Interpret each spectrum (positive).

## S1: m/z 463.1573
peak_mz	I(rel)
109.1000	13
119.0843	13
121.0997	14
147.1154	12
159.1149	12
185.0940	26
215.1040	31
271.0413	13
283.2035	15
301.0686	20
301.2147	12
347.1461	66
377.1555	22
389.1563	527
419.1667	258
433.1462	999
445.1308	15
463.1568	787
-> Ion C21H28NaO10+, likely [M+Na]+ of C21H28O10; structure open. Observed at 320 s.

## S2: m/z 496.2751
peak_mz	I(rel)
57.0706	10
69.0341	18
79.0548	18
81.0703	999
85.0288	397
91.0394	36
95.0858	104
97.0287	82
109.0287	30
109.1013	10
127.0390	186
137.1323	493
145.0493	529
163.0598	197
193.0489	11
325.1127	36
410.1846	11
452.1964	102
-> Tentatively Jasminoside N, CC(C)=CCCC(C)=CCOC1OC(COC2OC(CO)C(O)C(O)C2O)C(O)C(O)C1O or a related isomer (C22H38O11, [M+NH4]+). Likely class: Prenol lipids. (p = 0.51). Observed at 306 s.
Chance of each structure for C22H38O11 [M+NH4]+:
  0.12 Jasminoside N, CC(C)=CCCC(C)=CCOC1OC(COC2OC(CO)C(O)C(O)C2O)C(O)C(O)C1O
  0.09 C=CC(C)(CCC=C(C)C)OC1OC(CO)C(OC2OC(CO)C(O)C(O)C2O)C(O)C1O
  0.06 CC(C)=CCCC(C)=CCOC1OC(CO)C(OC2OC(CO)C(O)C(O)C2O)C(O)C1O
  0.03 C=CC(C)(CCC=C(C)C)OC1OC(COC2OC(CO)C(O)C(O)C2O)C(O)C(O)C1O (in silico)
  0.70 something else
Fragment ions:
  m/z 81.0703 C6H9+
  m/z 85.0288 C4H5O2+
  m/z 95.0858 C7H11+
  m/z 97.0287 C5H5O2+
  m/z 127.0390 C6H7O3+
  m/z 137.1323 C10H17+
  m/z 145.0493 C6H9O4+
  m/z 163.0598 C6H11O5+

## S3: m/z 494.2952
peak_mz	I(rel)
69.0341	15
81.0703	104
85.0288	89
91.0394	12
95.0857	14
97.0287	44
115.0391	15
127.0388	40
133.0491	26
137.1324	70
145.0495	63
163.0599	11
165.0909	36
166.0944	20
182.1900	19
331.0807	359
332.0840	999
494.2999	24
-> The ion is C23H44NO10+. A better scan would help confirm this. Some main peaks are unassigned, so the spectrum may be mixed. Observed at 319 s.

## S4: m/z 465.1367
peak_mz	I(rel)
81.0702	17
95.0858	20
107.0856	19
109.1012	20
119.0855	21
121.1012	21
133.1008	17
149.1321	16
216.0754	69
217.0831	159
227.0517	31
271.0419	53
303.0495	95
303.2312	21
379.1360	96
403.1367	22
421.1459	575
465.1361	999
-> Ion C20H26NaO11+, likely [M+Na]+ of C20H26O11; structure open. Observed at 324 s.

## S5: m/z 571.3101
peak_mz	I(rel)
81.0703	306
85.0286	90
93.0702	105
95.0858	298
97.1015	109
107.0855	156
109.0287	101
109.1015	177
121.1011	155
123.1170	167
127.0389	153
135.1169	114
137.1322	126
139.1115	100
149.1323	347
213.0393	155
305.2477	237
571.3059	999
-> By mass alone: 135.1169 C10H15+, 127.0389 C6H7O3+, 123.1170 C9H15+, 121.1011 C9H13+, 109.1015 C8H13+, 109.0287 C6H5O2+, 107.0855 C8H11+, 97.1015 C7H13+, 95.0858 C7H11+, 93.0702 C7H9+, 85.0286 C4H5O2+, 81.0703 C6H9+. No confident formula. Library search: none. Observed at 315 s.

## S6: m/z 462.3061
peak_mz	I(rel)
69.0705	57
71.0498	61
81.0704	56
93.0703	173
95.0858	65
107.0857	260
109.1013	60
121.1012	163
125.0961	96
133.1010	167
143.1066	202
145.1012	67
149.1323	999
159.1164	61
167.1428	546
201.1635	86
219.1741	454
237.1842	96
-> Ion C23H44NO8+, likely [M+NH4]+ of C23H40O8; structure open. (p = 0.79). Observed at 309 s.
Fragment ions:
  m/z 69.0705 C5H9+
  m/z 71.0498 C4H7O+
  m/z 81.0704 C6H9+
  m/z 93.0703 C7H9+
  m/z 95.0858 C7H11+
  m/z 107.0857 C8H11+
  m/z 109.1013 C8H13+
  m/z 121.1012 C9H13+
  m/z 125.0961 C8H13O+
  m/z 133.1010 C10H13+
  m/z 143.1066 C8H15O2+
  m/z 145.1012 C11H13+
  m/z 149.1323 C11H17+
  m/z 159.1164 C12H15+
  m/z 167.1428 C11H19O+
  m/z 201.1635 C15H21+
  m/z 219.1741 C15H23O+

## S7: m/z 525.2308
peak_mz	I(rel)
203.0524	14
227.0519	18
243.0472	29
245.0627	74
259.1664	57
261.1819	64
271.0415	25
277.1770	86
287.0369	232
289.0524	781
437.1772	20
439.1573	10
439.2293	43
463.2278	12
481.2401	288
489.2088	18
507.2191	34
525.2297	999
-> Ion C24H38NaO11+, likely [M+Na]+ of C24H38O11; structure open. Observed at 317 s.

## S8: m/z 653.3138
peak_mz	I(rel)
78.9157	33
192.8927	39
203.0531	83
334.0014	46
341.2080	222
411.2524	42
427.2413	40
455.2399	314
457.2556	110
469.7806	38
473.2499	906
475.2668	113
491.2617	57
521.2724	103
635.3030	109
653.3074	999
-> Precursor loses C5H8O4 to 521.2724. No confident formula. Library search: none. Observed at 327 s.

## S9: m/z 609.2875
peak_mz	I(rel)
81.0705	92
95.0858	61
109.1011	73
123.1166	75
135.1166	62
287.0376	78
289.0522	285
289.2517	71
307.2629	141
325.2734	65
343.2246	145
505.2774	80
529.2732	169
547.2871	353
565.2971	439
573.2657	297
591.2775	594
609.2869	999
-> Ion C29H46NaO12+, likely [M+Na]+ of C29H46O12; structure open. Observed at 323 s.

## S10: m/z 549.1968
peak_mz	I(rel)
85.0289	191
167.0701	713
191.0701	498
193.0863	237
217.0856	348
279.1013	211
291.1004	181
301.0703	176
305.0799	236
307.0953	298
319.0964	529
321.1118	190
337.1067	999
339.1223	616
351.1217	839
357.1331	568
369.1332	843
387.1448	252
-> The ion is C27H33O12+. (p = 1.00). Observed at 302 s.
Fragment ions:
  m/z 85.0289 C4H5O2+
  m/z 167.0701 C9H11O3+
  m/z 191.0701 C11H11O3+
  m/z 193.0863 C11H13O3+
  m/z 217.0856 C13H13O3+
  m/z 279.1013 C18H15O3+
  m/z 321.1118 C20H17O4+
  m/z 357.1331 C20H21O6+
  m/z 369.1332 C21H21O6+
  m/z 387.1448 C21H23O7+

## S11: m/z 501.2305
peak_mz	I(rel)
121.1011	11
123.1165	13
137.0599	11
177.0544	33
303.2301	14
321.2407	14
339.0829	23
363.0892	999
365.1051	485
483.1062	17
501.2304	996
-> Ion C22H38NaO11+, likely [M+Na]+ of C22H38O11; structure open. Observed at 306 s.

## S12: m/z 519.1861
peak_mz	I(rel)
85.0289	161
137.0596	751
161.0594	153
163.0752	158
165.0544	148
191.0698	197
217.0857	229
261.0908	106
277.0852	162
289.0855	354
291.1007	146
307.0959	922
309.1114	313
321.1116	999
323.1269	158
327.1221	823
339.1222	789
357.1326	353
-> The ion is C26H31O11+. Observed at 304 s.

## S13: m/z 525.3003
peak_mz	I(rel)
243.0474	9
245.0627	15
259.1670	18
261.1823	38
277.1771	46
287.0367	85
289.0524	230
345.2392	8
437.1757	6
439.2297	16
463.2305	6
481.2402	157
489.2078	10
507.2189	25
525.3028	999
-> Ion C26H46NaO9+, likely [M+Na]+ of C26H46O9; structure open. Observed at 318 s.

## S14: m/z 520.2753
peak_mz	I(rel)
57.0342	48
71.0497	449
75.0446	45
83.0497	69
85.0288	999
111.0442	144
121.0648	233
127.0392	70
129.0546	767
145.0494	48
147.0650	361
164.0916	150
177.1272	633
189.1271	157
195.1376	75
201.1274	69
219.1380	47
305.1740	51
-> Ion C24H42NO11+, likely [M+NH4]+ of C24H38O11; structure open. A better scan would help confirm this. (p = 0.78). Observed at 302 s.
Fragment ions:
  m/z 57.0342 C3H5O+
  m/z 71.0497 C4H7O+
  m/z 75.0446 C3H7O2+
  m/z 83.0497 C5H7O+
  m/z 85.0288 C4H5O2+
  m/z 111.0442 C6H7O2+
  m/z 121.0648 C8H9O+
  m/z 127.0392 C6H7O3+
  m/z 129.0546 C6H9O3+
  m/z 145.0494 C6H9O4+
  m/z 147.0650 C6H11O4+
  m/z 164.0916 C6H14NO4+
  m/z 177.1272 C12H17O+
  m/z 189.1271 C13H17O+
  m/z 195.1376 C12H19O2+
  m/z 201.1274 C14H17O+
  m/z 219.1380 C14H19O2+

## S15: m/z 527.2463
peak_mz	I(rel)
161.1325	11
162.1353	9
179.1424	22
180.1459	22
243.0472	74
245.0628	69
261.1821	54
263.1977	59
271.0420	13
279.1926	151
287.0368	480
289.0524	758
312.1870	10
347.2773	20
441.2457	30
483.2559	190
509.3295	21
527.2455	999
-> Ion C24H40NaO11+, likely [M+Na]+ of C24H40O11; structure open. Observed at 307 s.

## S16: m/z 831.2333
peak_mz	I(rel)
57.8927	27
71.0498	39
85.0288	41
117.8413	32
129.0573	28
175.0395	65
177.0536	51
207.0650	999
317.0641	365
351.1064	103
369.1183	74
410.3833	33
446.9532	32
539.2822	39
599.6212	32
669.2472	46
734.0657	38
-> Tentatively COc1cc(-c2cc(=O)c3c(O)c(C4OC(CO)C(O)C(O)C4OC(=O)C=Cc4cc(OC)c(O)c(OC)c4)c(O)c(C4OC(CO)C(O)C(O)C4O)c3o2)ccc1O or a related isomer (C39H42O20, [M+H]+). A better scan would help confirm this. (p = 0.51). Observed at 297 s.
Fragment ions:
  m/z 85.0288 C4H5O2+
  m/z 175.0395 C10H7O3+
  m/z 207.0650 C11H11O4+
  m/z 369.1183 C17H21O9+

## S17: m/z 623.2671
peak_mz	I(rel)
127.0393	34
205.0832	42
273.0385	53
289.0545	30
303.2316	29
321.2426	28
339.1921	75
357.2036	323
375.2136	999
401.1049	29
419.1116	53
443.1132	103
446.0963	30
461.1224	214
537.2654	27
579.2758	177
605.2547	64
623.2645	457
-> Tentative composition C29H44NaO13+. Observed at 317 s.

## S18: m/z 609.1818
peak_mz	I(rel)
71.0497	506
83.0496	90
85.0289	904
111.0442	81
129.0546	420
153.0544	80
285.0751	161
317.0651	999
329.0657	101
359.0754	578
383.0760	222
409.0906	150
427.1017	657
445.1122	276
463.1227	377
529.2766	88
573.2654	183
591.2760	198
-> Ion C28H33O15+, likely [M+H]+ of C28H32O15; structure open. Observed at 299 s.

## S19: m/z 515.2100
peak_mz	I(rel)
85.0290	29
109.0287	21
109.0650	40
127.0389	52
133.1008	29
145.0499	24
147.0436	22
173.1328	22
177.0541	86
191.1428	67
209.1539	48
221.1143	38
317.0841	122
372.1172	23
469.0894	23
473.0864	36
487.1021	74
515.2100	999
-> Ion C22H36NaO12+, likely [M+Na]+ of C22H36O12; structure open. A better scan would help confirm this. (p = 0.72). Observed at 307 s.
Fragment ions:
  m/z 85.0290 C4H5O2+
  m/z 109.0287 C6H5O2+
  m/z 109.0650 C7H9O+
  m/z 127.0389 C6H7O3+
  m/z 133.1008 C10H13+
  m/z 145.0499 C6H9O4+
  m/z 147.0436 C9H7O2+
  m/z 173.1328 C13H17+
  m/z 177.0541 C10H9O3+
  m/z 191.1428 C13H19O+
  m/z 209.1539 C13H21O2+
  m/z 221.1143 C11H18NaO3+
  m/z 317.0841 C11H18NaO9+
  m/z 515.2100 precursor

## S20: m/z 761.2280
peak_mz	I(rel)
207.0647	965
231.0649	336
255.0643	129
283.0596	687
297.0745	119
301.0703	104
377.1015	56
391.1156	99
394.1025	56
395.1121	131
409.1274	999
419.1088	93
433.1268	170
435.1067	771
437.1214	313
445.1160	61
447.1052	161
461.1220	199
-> Tentative composition C36H41O18+. Observed at 329 s.

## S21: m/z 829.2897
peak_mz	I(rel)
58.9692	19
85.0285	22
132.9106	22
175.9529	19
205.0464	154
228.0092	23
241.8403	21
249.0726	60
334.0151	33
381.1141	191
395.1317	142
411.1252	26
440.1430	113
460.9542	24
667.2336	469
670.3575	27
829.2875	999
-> The ion is C39H50NaO18+. A better scan would help confirm this. Observed at 298 s.

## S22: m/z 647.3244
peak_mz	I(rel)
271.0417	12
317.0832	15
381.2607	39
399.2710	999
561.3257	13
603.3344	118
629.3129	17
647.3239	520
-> Tentative composition C29H52NaO14+. Another ion of the same compound would help confirm this. Observed at 314 s.

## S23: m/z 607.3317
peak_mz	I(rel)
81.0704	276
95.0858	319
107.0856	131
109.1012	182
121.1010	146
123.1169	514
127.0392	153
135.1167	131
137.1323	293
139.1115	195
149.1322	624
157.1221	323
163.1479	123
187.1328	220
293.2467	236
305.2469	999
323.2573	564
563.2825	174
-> The ion is C29H51O13+. Another ion of the same compound would help confirm this. (p = 0.92). Observed at 315 s.
Fragment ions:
  m/z 81.0704 C6H9+
  m/z 95.0858 C7H11+
  m/z 107.0856 C8H11+
  m/z 109.1012 C8H13+
  m/z 121.1010 C9H13+
  m/z 123.1169 C9H15+
  m/z 127.0392 C6H7O3+
  m/z 135.1167 C10H15+
  m/z 137.1323 C10H17+
  m/z 139.1115 C9H15O+
  m/z 149.1322 C11H17+
  m/z 157.1221 C9H17O2+
  m/z 163.1479 C12H19+
  m/z 187.1328 C10H19O3+

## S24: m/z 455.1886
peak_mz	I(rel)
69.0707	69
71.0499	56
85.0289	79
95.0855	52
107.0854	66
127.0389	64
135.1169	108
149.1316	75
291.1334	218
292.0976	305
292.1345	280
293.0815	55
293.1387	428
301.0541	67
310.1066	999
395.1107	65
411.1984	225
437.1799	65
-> By mass alone: 135.1169 C10H15+, 127.0389 C6H7O3+, 107.0854 C8H11+, 95.0855 C7H11+, 85.0289 C4H5O2+. No confident formula. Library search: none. Observed at 309 s.

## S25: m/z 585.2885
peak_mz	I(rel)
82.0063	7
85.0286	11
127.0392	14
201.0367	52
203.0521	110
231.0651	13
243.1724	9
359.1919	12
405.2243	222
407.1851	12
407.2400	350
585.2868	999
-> Ion C27H46NaO12+, likely [M+Na]+ of C27H46O12; structure open. Observed at 304 s.

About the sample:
Organism or sample type: Tradescantia
Instrument: Orbitrap Fusion
Sample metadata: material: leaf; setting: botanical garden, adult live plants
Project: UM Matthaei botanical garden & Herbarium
